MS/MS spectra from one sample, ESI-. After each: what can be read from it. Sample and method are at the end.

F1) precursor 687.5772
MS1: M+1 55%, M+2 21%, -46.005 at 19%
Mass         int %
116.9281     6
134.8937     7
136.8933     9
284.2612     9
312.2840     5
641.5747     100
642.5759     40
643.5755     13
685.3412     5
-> Likely inorganic or metal-containing ion. RT 11.1 min.

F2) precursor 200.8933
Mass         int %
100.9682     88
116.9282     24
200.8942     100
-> Likely inorganic or metal-containing ion. A better scan would help confirm this. RT 11.6 min.

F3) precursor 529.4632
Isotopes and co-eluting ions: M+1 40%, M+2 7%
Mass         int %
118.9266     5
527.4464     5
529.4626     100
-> Best ion formula, uncertain: C35H61O3-. RT 11.1 min.

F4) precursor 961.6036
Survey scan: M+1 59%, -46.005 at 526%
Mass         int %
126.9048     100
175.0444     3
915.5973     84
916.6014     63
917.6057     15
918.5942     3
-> Best ion formula, uncertain: C57H85O12-. Another ion of the same compound would help confirm this. RT 11.0 min.

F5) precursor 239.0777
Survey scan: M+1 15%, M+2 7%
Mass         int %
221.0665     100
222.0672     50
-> Ion C8H15O8-, likely [M-H]- of C8H16O8; structure open. A better scan would help confirm this. RT 13.6 min.
Annotated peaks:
  m/z 221.0665 C8H13O7- (H2O lost)

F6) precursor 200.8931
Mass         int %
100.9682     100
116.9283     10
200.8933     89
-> Likely inorganic or metal-containing ion. A better scan would help confirm this. RT 11.7 min.

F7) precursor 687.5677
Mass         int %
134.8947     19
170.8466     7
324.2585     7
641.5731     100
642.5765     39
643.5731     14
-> Likely inorganic or metal-containing ion. RT 11.1 min.

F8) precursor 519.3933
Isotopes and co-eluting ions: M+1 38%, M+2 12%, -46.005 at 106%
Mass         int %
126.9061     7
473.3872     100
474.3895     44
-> Best ion formula, uncertain: C28H55O8-. RT 11.1 min.

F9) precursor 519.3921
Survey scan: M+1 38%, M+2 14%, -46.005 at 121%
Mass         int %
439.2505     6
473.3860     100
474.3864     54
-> Best ion formula, uncertain: C28H55O8-. RT 11.0 min.
Annotated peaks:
  m/z 473.3860 C27H53O6- (CH2O2 lost)

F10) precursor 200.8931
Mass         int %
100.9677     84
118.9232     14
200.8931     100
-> Likely inorganic or metal-containing ion. A better scan would help confirm this. RT 11.7 min.

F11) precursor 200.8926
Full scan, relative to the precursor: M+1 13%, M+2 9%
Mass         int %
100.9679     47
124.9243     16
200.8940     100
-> Likely inorganic or metal-containing ion. A better scan would help confirm this. RT 11.6 min.

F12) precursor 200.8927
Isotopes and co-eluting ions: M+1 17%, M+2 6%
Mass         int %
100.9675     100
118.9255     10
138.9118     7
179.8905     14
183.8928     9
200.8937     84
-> Likely inorganic or metal-containing ion. RT 11.7 min.

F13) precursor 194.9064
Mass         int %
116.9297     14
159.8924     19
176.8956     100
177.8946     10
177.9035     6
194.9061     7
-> Likely inorganic or metal-containing ion. RT 12.1 min.

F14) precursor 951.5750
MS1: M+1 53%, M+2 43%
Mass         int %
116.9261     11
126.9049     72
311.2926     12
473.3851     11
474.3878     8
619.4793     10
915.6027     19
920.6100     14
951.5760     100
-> Best ion formula, uncertain: C56H84ClO10-. Another ion of the same compound would help confirm this. RT 11.0 min.

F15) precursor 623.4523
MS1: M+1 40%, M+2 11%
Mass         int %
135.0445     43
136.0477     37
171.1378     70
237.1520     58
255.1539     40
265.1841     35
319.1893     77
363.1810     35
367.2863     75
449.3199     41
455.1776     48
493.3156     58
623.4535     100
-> Best ion formula, uncertain: C36H63O8-. A better scan would help confirm this. RT 11.2 min.

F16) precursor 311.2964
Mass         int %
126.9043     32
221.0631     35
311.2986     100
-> The ion is C20H39O2-. A better scan would help confirm this. RT 11.1 min.

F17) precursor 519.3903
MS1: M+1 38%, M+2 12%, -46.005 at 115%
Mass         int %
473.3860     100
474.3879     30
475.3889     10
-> Best ion formula, uncertain: C28H55O8-. RT 11.0 min.
Annotated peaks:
  m/z 473.3860 C27H53O6- (CH2O2 lost)

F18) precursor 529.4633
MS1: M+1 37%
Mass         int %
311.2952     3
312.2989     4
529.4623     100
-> The ion is C35H61O3-. A better scan would help confirm this. RT 11.0 min.

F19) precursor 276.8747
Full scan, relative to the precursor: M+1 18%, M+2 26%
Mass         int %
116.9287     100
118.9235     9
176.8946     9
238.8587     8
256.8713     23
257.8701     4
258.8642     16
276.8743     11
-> Likely inorganic or metal-containing ion. RT 11.7 min.

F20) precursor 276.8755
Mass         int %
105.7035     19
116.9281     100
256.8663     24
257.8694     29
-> Likely inorganic or metal-containing ion. RT 11.5 min.

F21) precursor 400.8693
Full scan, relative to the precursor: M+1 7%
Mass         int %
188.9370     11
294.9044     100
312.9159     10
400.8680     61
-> Likely inorganic or metal-containing ion. RT 12.1 min.

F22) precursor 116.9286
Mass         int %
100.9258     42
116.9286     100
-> Likely inorganic or metal-containing ion. A better scan would help confirm this. RT 10.9 min.

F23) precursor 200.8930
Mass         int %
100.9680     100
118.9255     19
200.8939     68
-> Likely inorganic or metal-containing ion. A better scan would help confirm this. RT 11.6 min.

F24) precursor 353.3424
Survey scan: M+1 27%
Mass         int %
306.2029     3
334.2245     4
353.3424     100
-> Best ion formula, uncertain: C23H45O2-. A better scan would help confirm this. RT 11.1 min.

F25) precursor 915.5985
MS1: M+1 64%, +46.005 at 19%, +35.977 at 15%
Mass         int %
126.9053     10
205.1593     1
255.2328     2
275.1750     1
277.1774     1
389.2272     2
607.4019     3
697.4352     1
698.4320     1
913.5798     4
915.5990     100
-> Best ion formula, uncertain: C56H83O10-. A better scan would help confirm this. RT 11.0 min.

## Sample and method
Sample origin: Asparagopsis taxiformis
Instrument: Bruker timsTOF
Study design: Seasonal survey of the red alga Asparagopsis taxiformis at Mediterranean sites, linking metabolite profiles to season and seawater temperature. Extracts of gametophytes were separated into crude and vacuum liquid chromatography fractions and profiled by LC-MS/MS.
Time: Fall
Sampling year: 2022
Material: gametophyte thalli
Sample: temp: 26
Title: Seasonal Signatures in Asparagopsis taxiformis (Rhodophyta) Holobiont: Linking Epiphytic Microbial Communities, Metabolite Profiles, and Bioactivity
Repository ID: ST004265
